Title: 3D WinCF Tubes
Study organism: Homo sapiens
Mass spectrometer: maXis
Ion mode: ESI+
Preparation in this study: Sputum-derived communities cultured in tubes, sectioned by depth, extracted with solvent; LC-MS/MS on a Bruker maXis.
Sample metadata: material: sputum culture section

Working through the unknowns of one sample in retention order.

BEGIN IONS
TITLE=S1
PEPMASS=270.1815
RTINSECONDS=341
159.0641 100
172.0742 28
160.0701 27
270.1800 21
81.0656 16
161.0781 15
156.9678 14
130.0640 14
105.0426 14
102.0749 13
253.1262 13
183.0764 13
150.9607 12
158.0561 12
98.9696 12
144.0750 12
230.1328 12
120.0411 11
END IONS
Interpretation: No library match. Candidate ion formulas, none certain: C13H24N3O3+ 0.22. Small ions: 144.0750 C5H10N3O2+.

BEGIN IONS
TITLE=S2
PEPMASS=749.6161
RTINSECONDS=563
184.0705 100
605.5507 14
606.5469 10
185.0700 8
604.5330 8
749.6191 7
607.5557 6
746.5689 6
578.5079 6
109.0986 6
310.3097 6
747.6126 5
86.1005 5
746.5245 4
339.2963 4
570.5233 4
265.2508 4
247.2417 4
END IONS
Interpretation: Ion formula probably C41H86N2O7P+.

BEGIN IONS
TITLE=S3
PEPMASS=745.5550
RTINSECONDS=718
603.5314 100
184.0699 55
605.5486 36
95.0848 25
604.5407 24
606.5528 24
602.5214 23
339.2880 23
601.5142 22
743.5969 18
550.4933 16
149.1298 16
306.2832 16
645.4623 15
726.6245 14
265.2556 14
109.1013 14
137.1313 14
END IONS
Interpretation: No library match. No formula scored well. Small ions: 109.1013 C8H13+.

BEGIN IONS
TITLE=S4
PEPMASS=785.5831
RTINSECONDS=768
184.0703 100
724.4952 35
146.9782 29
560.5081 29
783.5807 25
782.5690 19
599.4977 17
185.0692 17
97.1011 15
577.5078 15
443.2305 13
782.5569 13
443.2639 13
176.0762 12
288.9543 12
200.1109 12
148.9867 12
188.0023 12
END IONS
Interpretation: Ion formula probably C43H82N2O8P+. A better scan would help confirm this.

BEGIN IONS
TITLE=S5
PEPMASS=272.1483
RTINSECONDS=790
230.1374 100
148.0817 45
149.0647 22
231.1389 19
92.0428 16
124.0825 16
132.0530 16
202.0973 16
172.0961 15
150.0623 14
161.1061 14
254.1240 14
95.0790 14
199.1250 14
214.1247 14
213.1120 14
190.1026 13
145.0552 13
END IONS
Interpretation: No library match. No formula scored well. Precursor loses C2H2O to 230.1374.

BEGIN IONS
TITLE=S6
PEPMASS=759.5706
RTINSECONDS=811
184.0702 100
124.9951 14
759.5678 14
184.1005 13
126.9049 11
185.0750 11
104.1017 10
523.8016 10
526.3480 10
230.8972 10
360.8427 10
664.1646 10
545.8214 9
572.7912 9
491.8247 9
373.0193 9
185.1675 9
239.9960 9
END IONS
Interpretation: Ion formula probably C42H81NO8P+. What was isolated is the M+1 isotope of that ion.
